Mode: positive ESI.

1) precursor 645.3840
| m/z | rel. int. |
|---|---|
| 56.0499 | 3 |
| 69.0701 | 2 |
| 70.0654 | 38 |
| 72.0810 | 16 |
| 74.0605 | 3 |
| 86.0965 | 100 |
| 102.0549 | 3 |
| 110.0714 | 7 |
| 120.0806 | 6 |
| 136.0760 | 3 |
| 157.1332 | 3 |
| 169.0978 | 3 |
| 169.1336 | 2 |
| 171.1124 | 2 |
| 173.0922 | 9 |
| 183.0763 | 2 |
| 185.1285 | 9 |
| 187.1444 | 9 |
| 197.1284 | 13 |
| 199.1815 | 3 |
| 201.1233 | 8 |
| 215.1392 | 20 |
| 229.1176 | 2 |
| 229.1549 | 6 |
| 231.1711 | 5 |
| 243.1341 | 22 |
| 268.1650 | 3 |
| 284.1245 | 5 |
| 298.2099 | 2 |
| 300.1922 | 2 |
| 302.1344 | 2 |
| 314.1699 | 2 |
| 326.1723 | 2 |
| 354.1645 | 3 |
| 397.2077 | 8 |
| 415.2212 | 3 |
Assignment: Ion C34H53N4O8+, likely [M+H]+ of C34H52N4O8; structure open. Retention 2.1 min.
Candidates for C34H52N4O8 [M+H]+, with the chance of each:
  CCN(CC)CCNC1=C2CC(C)CC(OC)C(O)C(C)C=C(C)C(OC(N)=O)C(OC)C=CC=C(C)C(=O)NC(=CC1=O)C2=O, p=43%
  CCN(CC)CCNC1=C2CC(C)CC(OC)C(O)C(C)C=C3C(OC)C(CCC=C(C)C(=O)NC(=CC1=O)C2=O)C3OC(N)=O, p=4%
  not listed, p=53%
Peak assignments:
  70.0654: C4H8N+
  72.0810: C4H10N+
  86.0965: C5H12N+
  110.0714: C5H8N3+
  120.0806: C8H10N+
  173.0922: C7H13N2O3+
  185.1285: C9H17N2O2+
  187.1444: C9H19N2O2+
  197.1284: C10H17N2O2+
  201.1233: C9H17N2O3+
  215.1392: C10H19N2O3+
  229.1549: C11H21N2O3+
  231.1711: C11H23N2O3+
  243.1341: C11H19N2O4+
  284.1245: C12H18N3O5+
  397.2077: C18H29N4O6+

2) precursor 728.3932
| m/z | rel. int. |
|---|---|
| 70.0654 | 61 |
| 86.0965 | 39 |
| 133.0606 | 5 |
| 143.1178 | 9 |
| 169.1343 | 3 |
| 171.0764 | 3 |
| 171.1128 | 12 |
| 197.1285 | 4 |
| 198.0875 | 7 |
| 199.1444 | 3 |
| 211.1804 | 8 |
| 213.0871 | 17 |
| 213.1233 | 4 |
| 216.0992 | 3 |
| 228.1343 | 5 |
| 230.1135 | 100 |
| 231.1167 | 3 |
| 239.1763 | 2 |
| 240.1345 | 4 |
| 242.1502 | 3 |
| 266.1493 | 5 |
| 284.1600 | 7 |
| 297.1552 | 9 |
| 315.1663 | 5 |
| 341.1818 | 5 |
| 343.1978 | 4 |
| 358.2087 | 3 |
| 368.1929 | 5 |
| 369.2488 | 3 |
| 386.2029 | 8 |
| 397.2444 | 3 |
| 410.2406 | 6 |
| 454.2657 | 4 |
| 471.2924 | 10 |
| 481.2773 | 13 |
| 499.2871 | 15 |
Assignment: Fragments with one fitting formula: 86.0965 C5H12N+, 70.0654 C4H8N+. Commonly read as 86.0965 (leucine or isoleucine immonium), 70.0654 (proline immonium), though other structures fit. Retention 2.0 min.

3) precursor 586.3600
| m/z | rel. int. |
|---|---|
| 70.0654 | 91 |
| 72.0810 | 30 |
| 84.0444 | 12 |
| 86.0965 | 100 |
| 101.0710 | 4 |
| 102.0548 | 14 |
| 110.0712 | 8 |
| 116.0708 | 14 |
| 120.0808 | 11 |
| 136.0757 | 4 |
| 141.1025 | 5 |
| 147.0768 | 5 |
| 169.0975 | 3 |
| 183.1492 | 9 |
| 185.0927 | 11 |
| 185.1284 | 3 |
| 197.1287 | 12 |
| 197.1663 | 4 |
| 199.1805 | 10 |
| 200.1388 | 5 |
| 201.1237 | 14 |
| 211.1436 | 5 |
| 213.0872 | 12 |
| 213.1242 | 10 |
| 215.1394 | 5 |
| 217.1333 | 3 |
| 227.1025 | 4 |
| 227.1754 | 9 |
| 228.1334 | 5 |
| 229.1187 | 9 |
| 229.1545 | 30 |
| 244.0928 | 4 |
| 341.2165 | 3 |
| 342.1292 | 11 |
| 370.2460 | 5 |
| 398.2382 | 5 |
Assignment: Ion C31H48N5O6+, likely [M+H]+ of C31H47N5O6; structure open. Retention 2.1 min.
Peak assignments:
  70.0654: C4H8N+
  72.0810: C4H10N+
  84.0444: C4H6NO+
  86.0965: C5H12N+
  102.0548: C4H8NO2+
  110.0712: C5H8N3+
  116.0708: C5H10NO2+
  120.0808: C8H10N+
  136.0757: C8H10NO+
  141.1025: C7H13N2O+
  147.0768: C5H11N2O3+
  183.1492: C10H19N2O+
  185.0927: C8H13N2O3+
  197.1287: C10H17N2O2+
  199.1805: C11H23N2O+
  200.1388: C9H18N3O2+
  201.1237: C9H17N2O3+
  211.1436: C11H19N2O2+
  213.0872: C9H13N2O4+
  213.1242: C10H17N2O3+
  215.1394: C10H19N2O3+
  227.1025: C10H15N2O4+
  227.1754: C12H23N2O2+
  228.1334: C10H18N3O3+
  229.1187: C10H17N2O4+
  229.1545: C11H21N2O3+
  244.0928: C9H14N3O5+
  370.2460: C17H32N5O4+
  398.2382: C18H32N5O5+

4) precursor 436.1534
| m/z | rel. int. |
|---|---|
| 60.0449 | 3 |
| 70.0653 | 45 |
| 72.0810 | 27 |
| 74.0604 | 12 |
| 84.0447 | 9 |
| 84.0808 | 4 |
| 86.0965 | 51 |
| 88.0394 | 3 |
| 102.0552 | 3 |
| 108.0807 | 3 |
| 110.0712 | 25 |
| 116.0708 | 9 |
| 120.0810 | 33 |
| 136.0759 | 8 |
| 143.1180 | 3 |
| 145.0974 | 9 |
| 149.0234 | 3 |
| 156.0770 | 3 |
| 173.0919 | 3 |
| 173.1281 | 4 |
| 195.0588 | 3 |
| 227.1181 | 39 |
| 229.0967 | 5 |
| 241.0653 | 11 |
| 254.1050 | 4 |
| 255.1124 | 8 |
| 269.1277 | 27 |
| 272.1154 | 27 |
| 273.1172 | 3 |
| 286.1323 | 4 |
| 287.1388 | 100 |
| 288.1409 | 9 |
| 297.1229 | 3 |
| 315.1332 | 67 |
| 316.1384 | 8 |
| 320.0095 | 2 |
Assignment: Tentative formulas, best first: C20H26N3O6S+, score 0.56. If right, neutral C20H25N3O6S, [M+H]+. Assuming C20H26N3O6S+: fragments: 315.1332 C17H19N2O4+, 287.1388 C16H19N2O3+, 269.1277 C16H17N2O2+, 255.1124 C15H15N2O2+, 254.1050 C9H20NO5S+, 229.0967 C13H13N2O2+, 227.1181 C14H15N2O+, 145.0974 C6H13N2O2+, 136.0759 C8H10NO+, 120.0810 C8H10N+, 116.0708 C5H10NO2+, 110.0712 C5H8N3+, 86.0965 C5H12N+, 84.0447 C4H6NO+, 74.0604 C3H8NO+, 72.0810 C4H10N+, 70.0653 C4H8N+. Retention 2.0 min.

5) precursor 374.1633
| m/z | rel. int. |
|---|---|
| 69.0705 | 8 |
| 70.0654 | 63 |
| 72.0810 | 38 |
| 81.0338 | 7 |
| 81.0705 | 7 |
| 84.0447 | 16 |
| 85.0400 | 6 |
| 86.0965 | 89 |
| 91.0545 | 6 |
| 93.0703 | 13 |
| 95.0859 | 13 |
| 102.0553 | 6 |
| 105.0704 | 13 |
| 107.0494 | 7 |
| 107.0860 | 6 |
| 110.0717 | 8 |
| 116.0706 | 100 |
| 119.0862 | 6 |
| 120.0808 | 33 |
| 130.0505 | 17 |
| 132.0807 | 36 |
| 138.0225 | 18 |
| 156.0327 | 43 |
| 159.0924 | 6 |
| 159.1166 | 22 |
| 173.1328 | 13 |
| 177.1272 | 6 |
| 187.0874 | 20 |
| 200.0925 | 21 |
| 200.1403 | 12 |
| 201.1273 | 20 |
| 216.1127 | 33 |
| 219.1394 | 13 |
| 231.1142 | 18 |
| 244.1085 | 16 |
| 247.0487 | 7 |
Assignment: Fragments with one fitting formula: 173.1328 C13H17+, 159.1166 C12H15+, 132.0807 C9H10N+, 130.0505 C5H8NO3+, 120.0808 C8H10N+, 119.0862 C9H11+, 116.0706 C5H10NO2+, 107.0860 C8H11+, 107.0494 C7H7O+, 105.0704 C8H9+, 102.0553 C4H8NO2+, 95.0859 C7H11+, 93.0703 C7H9+, 91.0545 C7H7+, 86.0965 C5H12N+, 85.0400 C3H5N2O+, 84.0447 C4H6NO+, 81.0705 C6H9+, 81.0338 C5H5O+, 72.0810 C4H10N+, 70.0654 C4H8N+, 69.0705 C5H9+. Commonly read as 120.0808 (phenylalanine immonium), 86.0965 (leucine or isoleucine immonium), 84.0447 (glutamate or glutamine fragment), though other structures fit. Retention 2.3 min.

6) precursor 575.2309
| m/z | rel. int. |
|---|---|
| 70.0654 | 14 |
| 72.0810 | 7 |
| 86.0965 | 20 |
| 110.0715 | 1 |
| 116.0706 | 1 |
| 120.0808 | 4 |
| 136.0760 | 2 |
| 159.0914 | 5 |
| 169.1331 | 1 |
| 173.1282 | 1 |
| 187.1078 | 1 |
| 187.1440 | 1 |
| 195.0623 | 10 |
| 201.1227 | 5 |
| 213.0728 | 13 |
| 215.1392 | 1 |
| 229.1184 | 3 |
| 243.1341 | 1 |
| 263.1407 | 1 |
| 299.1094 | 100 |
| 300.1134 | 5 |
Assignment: Fragments with one fitting formula: 86.0965 C5H12N+, 72.0810 C4H10N+, 70.0654 C4H8N+. Commonly read as 86.0965 (leucine or isoleucine immonium), though other structures fit. Retention 2.3 min.

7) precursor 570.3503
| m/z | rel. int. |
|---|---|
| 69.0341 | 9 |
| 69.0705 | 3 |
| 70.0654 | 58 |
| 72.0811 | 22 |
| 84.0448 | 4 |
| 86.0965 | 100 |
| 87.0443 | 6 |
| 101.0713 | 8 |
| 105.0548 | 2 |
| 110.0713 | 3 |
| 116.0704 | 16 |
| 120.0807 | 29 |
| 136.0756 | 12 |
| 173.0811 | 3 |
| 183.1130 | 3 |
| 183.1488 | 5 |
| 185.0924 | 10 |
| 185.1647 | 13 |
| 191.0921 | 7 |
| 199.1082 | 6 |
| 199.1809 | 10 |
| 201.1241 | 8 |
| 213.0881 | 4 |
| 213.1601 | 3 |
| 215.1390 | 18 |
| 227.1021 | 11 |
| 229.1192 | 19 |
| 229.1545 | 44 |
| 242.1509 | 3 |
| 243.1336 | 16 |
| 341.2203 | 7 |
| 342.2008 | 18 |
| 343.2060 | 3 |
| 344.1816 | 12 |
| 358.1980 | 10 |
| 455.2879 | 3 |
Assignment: Ion C27H48N5O8+, likely [M+H]+ of C27H47N5O8; structure open. Retention 2.2 min.
Peak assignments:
  69.0341: C4H5O+
  70.0654: C4H8N+
  72.0811: C4H10N+
  86.0965: C5H12N+
  87.0443: C4H7O2+
  101.0713: C4H9N2O+
  116.0704: C5H10NO2+
  120.0807: C8H10N+
  136.0756: C8H10NO+
  183.1488: C10H19N2O+
  185.0924: C8H13N2O3+
  185.1647: C10H21N2O+
  199.1082: C9H15N2O3+
  199.1809: C11H23N2O+
  201.1241: C9H17N2O3+
  215.1390: C10H19N2O3+
  227.1021: C10H15N2O4+
  229.1192: C10H17N2O4+
  229.1545: C11H21N2O3+
  243.1336: C11H19N2O4+
  342.2008: C16H28N3O5+
  344.1816: C15H26N3O6+
  358.1980: C16H28N3O6+

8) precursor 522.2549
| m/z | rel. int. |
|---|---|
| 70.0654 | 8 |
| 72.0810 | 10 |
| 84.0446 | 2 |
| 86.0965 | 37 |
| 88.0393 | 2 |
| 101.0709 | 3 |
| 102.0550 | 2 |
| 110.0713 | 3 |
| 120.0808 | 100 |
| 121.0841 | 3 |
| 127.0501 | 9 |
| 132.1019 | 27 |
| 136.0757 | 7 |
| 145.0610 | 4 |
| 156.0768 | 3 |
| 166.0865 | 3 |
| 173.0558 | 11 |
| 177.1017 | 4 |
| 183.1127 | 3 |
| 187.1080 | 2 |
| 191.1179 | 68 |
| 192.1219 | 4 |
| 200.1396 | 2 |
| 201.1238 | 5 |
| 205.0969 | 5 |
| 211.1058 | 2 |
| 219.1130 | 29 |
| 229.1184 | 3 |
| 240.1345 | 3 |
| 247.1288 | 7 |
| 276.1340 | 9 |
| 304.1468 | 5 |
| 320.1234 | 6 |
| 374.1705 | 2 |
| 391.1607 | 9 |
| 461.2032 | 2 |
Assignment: Ion C24H36N5O8+, likely [M+H]+ of C24H35N5O8; structure open. Retention 2.1 min.
Peak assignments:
  70.0654: C4H8N+
  72.0810: C4H10N+
  86.0965: C5H12N+
  120.0808: C8H10N+
  127.0501: C5H7N2O2+
  132.1019: C6H14NO2+
  136.0757: C8H10NO+
  173.0558: C6H9N2O4+
  191.1179: C11H15N2O+
  201.1238: C9H17N2O3+
  205.0969: C11H13N2O2+
  219.1130: C12H15N2O2+
  247.1288: C10H19N2O5+
  276.1340: C14H18N3O3+
  304.1468: C7H22N5O8+
  320.1234: C15H18N3O5+
  391.1607: C18H23N4O6+

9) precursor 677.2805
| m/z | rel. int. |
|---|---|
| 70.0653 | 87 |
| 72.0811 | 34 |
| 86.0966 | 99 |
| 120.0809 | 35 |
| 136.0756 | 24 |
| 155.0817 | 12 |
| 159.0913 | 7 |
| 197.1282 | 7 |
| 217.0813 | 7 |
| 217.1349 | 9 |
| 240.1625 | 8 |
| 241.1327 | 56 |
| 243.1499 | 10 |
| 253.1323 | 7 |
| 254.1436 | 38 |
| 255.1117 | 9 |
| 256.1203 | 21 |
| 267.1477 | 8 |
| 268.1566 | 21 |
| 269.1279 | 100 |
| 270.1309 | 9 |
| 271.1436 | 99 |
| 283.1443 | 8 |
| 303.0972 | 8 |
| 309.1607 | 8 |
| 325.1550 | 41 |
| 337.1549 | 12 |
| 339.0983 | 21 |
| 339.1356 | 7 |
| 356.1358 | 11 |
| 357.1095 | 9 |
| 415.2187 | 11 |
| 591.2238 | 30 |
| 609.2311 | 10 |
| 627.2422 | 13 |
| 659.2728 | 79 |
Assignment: Neutral losses: H2O to 659.2728. Fragments with one fitting formula: 159.0913 C10H11N2+, 155.0817 C7H11N2O2+, 120.0809 C8H10N+, 86.0966 C5H12N+, 72.0811 C4H10N+, 70.0653 C4H8N+. Commonly read as 120.0809 (phenylalanine immonium), 86.0966 (leucine or isoleucine immonium), 70.0653 (proline immonium), though other structures fit. Tentative formulas, best first: C27H45N6O12S+, score 0.21; C35H41N4O10+, score 0.15. Retention 2.1 min.

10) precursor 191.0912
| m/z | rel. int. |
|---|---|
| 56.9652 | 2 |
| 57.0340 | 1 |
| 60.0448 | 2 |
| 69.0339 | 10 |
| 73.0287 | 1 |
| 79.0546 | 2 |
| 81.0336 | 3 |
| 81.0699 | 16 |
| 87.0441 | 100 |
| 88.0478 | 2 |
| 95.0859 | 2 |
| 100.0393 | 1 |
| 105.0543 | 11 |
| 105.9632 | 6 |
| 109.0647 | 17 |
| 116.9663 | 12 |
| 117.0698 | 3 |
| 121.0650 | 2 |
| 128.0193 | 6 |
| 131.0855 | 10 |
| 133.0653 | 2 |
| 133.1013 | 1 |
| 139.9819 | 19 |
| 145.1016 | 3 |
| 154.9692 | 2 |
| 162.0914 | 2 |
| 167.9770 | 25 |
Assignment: Ion C8H15O5+, likely [M+H]+ of C8H14O5; structure open. Retention 2.3 min.
Candidates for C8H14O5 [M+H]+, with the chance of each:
  CC(O)CC(=O)OC(C)CC(=O)O, p=19%
  not listed, p=81%
Peak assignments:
  69.0339: C4H5O+
  81.0699: C6H9+
  87.0441: C4H7O2+
  105.0543: C4H9O3+
  109.0647: C7H9O+

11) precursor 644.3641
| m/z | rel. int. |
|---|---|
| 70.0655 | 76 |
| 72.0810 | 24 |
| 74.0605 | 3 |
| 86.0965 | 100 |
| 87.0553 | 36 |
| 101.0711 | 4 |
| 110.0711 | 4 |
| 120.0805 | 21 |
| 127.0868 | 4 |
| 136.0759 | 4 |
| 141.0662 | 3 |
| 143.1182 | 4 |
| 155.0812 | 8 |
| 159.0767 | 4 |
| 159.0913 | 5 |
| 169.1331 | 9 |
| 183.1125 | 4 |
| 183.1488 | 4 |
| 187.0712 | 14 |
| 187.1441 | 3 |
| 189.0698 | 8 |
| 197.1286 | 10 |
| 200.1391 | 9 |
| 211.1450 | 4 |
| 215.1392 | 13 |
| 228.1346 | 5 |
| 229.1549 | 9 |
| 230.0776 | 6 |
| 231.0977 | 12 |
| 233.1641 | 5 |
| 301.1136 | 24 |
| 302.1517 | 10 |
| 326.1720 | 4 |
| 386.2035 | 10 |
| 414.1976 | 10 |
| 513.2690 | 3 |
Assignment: Tentative composition C28H50N7O10+. This spectrum alone may not be enough to confirm it. Retention 2.2 min.
Peak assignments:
  70.0655: C4H8N+
  72.0810: C4H10N+
  86.0965: C5H12N+
  87.0553: C3H7N2O+
  120.0805: C8H10N+
  127.0868: C6H11N2O+
  136.0759: C8H10NO+
  155.0812: C7H11N2O2+
  159.0913: C10H11N2+
  169.1331: C9H17N2O+
  183.1488: C10H19N2O+
  187.0712: C7H11N2O4+
  189.0698: C15H9+
  197.1286: C10H17N2O2+
  200.1391: C9H18N3O2+
  215.1392: C10H19N2O3+
  228.1346: C10H18N3O3+
  229.1549: C11H21N2O3+
  233.1641: C14H21N2O+
  414.1976: C17H28N5O7+

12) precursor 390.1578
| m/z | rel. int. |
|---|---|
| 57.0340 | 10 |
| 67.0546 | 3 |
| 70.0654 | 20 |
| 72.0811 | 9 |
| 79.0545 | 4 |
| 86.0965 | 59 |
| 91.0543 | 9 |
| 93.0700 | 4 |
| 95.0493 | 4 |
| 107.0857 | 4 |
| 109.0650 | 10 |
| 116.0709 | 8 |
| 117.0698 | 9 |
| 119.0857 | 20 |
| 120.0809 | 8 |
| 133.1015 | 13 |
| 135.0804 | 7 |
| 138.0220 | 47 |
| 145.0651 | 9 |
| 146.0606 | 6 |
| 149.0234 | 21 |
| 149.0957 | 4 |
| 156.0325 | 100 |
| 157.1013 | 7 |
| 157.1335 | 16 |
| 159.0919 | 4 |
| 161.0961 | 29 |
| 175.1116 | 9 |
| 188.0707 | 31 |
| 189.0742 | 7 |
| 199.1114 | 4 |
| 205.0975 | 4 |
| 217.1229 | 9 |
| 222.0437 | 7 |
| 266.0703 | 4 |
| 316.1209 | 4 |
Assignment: Fragments with one fitting formula: 157.1013 C12H13+, 133.1015 C10H13+, 120.0809 C8H10N+, 119.0857 C9H11+, 117.0698 C9H9+, 116.0709 C5H10NO2+, 109.0650 C7H9O+, 91.0543 C7H7+, 86.0965 C5H12N+, 72.0811 C4H10N+, 70.0654 C4H8N+, 57.0340 C3H5O+. Commonly read as 86.0965 (leucine or isoleucine immonium), 70.0654 (proline immonium), though other structures fit. Tentative formulas, best first: C19H25N3O4P+, score 0.25; C20H25ClN3O3+, score 0.12. Retention 2.2 min.

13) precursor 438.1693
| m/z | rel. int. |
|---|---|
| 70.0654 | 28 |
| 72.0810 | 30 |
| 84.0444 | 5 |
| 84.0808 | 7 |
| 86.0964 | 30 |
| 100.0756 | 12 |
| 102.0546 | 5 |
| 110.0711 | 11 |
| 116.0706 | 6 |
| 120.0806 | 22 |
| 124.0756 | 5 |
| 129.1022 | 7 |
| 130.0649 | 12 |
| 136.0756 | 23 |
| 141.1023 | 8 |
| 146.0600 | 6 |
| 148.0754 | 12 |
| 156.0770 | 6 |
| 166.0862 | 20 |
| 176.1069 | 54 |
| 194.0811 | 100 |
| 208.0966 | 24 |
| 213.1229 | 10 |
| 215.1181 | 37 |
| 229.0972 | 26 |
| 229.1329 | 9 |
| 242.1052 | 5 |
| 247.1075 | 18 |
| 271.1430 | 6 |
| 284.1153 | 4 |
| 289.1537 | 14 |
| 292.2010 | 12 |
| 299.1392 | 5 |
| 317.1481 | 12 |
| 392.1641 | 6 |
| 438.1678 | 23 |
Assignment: Ion C20H28N3O6S+, likely [M+H]+ of C20H27N3O6S; structure open. Retention 1.9 min.
Candidates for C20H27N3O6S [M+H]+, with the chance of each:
  CCc1c(C(=O)Nc2cc(S(=O)(=O)N(CC)CC)ccc2O)[nH]c(C)c1C(=O)CO, p=31%
  not listed, p=69%
Peak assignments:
  70.0654: C4H8N+
  72.0810: C4H10N+
  84.0444: C4H6NO+
  84.0808: C5H10N+
  86.0964: C5H12N+
  100.0756: C5H10NO+
  102.0546: C4H8NO2+
  110.0711: C5H8N3+
  116.0706: C5H10NO2+
  120.0806: C8H10N+
  124.0756: C7H10NO+
  129.1022: C6H13N2O+
  130.0649: C9H8N+
  136.0756: C8H10NO+
  141.1023: C7H13N2O+
  146.0600: C9H8NO+
  148.0754: C9H10NO+
  156.0770: C6H10N3O2+
  166.0862: C9H12NO2+
  176.1069: C11H14NO+
  194.0811: C10H12NO3+
  208.0966: C11H14NO3+
  213.1229: C10H17N2O3+
  215.1181: C13H15N2O+
  229.0972: C13H13N2O2+
  229.1329: C14H17N2O+
  242.1052: C8H20NO5S+
  247.1075: C13H15N2O3+
  271.1430: C16H19N2O2+
  284.1153: C10H22NO6S+
  289.1537: C16H21N2O3+
  292.2010: C16H26N3O2+
  299.1392: C17H19N2O3+
  317.1481: C17H21N2O4+
  392.1641: C19H26N3O4S+
  438.1678: C20H28N3O6S+ (precursor)

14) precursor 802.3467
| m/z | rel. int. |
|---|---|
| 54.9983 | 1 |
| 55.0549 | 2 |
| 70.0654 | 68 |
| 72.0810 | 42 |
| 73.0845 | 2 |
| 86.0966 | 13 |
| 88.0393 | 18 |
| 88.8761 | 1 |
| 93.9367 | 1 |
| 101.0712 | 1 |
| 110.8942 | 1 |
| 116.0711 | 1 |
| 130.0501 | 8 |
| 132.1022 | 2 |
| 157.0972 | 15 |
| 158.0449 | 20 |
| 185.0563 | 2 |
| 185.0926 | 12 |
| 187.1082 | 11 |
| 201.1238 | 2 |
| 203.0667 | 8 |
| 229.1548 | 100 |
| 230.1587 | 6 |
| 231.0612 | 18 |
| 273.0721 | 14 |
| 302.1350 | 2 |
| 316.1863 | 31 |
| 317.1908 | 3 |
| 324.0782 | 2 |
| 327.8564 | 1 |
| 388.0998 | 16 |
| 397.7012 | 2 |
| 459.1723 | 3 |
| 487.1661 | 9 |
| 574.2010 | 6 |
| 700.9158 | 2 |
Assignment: Fragments with one fitting formula: 157.0972 C7H13N2O2+, 130.0501 C5H8NO3+, 88.0393 C3H6NO2+, 86.0966 C5H12N+, 72.0810 C4H10N+, 70.0654 C4H8N+. Commonly read as 70.0654 (proline immonium), though other structures fit. Retention 2.1 min.

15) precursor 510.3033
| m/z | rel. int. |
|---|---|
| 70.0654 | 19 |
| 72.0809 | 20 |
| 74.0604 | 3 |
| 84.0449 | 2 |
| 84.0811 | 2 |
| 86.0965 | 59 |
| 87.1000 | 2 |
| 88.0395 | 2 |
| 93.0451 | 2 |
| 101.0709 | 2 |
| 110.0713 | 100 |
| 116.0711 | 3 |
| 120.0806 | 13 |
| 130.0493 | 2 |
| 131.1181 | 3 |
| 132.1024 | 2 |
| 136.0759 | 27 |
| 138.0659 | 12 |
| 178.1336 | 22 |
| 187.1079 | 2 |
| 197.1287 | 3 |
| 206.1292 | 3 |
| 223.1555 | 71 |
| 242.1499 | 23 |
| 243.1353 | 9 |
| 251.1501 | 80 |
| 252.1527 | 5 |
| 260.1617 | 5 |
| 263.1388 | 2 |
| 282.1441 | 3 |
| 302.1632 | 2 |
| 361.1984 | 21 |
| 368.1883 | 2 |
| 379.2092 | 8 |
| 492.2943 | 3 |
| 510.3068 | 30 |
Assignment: Ion C23H40N7O6+, likely [M+H]+ of C23H39N7O6; structure open. Retention 1.8 min.
Peak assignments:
  70.0654: C4H8N+
  72.0809: C4H10N+
  86.0965: C5H12N+
  110.0713: C5H8N3+
  120.0806: C8H10N+
  136.0759: C8H10NO+
  138.0659: C6H8N3O+
  178.1336: C10H16N3+
  223.1555: C11H19N4O+
  242.1499: C11H20N3O3+
  361.1984: C17H25N6O3+
  379.2092: C17H27N6O4+
  510.3068: C23H40N7O6+ (precursor)

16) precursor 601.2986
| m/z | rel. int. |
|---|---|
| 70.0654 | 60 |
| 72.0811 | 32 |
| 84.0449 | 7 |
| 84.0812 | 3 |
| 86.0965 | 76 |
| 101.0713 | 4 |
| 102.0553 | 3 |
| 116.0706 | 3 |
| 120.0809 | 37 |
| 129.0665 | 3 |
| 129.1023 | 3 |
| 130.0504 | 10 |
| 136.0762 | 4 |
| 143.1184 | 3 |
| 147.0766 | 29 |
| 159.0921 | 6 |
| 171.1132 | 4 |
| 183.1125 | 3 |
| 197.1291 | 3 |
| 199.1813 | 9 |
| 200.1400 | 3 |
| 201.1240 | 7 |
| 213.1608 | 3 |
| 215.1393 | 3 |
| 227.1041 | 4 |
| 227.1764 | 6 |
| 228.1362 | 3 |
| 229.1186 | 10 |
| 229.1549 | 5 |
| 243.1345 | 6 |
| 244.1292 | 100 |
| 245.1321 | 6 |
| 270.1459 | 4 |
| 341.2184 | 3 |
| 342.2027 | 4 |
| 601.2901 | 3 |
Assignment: Tentative composition C29H41N6O8+. This ion alone may not settle the call. Retention 2.2 min.
Peak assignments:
  70.0654: C4H8N+
  72.0811: C4H10N+
  84.0449: C4H6NO+
  86.0965: C5H12N+
  120.0809: C8H10N+
  130.0504: C5H8NO3+
  147.0766: C5H11N2O3+
  159.0921: C10H11N2+
  199.1813: C11H23N2O+
  201.1240: C9H17N2O3+
  227.1041: C11H11N6+
  227.1764: C12H23N2O2+
  229.1549: C11H21N2O3+
  244.1292: C10H18N3O4+

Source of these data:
Source given for the study: environmental samples
Instrument: Q Exactive
Preparation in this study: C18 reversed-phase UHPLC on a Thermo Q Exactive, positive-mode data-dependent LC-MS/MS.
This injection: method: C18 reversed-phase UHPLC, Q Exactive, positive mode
Dataset: EMP 500 Metabolomics
